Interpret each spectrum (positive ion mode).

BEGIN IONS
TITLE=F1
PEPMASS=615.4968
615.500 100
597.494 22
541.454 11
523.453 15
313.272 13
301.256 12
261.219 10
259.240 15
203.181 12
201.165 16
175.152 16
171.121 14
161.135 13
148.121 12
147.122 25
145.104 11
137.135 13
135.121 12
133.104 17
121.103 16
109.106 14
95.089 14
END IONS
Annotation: Best ion formula, uncertain: C39H67O5+. RT 540 s.

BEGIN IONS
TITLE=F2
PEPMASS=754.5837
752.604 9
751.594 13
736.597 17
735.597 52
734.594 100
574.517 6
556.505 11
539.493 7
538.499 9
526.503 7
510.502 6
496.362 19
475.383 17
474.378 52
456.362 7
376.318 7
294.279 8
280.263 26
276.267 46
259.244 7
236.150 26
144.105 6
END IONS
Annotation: Best ion formula, uncertain: C43H80NO9+. RT 544 s.

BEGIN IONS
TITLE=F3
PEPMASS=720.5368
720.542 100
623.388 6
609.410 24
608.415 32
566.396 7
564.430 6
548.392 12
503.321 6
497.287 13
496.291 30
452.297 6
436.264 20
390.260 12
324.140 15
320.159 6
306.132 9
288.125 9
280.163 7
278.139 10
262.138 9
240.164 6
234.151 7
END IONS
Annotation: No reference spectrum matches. No confident formula. RT 588 s.

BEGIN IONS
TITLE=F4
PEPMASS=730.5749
710.597 8
709.581 17
591.567 10
590.556 54 C38H72NO3+ (loss of C3H9O4P)
589.554 100
340.292 27
339.288 70
337.269 12
307.302 8 C21H39O+
307.281 11
306.281 18 C20H36NO+
276.264 9
276.183 9
274.253 9 C19H32N+
263.237 19 C18H31O+
262.251 15
184.137 8
184.077 43 C12H10NO+
175.150 9 C13H19+
147.126 10
135.118 12 C10H15+
109.106 21
END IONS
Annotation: Best ion formula, uncertain: C41H81NO7P+. Class: Glycerophospholipids. Estimated probability 0.83. RT 531 s.

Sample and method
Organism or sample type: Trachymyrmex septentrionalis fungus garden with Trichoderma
Mass spectrometer: impact
This injection: treatment: Trichoderma sp. JKS1879; extract: dichloromethane-methanol 2:1; material: fungus garden
Title: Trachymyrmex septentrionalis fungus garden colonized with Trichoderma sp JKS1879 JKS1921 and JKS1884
